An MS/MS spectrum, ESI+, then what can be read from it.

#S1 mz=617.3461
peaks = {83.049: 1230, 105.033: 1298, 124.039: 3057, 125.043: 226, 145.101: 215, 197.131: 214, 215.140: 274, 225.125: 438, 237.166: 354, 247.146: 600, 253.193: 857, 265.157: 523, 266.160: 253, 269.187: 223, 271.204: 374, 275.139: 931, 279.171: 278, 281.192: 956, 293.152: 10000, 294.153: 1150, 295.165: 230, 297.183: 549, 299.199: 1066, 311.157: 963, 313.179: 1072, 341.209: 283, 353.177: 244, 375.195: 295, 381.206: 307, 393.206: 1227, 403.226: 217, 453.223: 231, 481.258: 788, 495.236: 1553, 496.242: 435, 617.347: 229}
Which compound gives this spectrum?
Tentative composition C38H49O7+. Confidence 0.56. Elutes at 381 s.
Peak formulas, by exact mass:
- 617.347 = C38H49O7+ (precursor)
- 495.236 = C29H35O7+
- 481.258 = C29H37O6+
- 393.206 = C25H29O4+
- 313.179 = C20H25O3+
- 299.199 = C20H27O2+
- 297.183 = C20H25O2+
- 293.152 = C20H21O2+
- 275.139 = C20H19O+
- 265.157 = C19H21O+
- 253.193 = C19H25+
- 247.146 = C19H19+
- 225.125 = C16H17O+
- 105.033 = C7H5O+
- 83.049 = C5H7O+

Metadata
Instrument: Maxis II q-TOF
Preparation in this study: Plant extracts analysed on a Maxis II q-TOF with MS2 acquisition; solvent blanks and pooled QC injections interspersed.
Run type: pooled QC
Title: Various plant parts
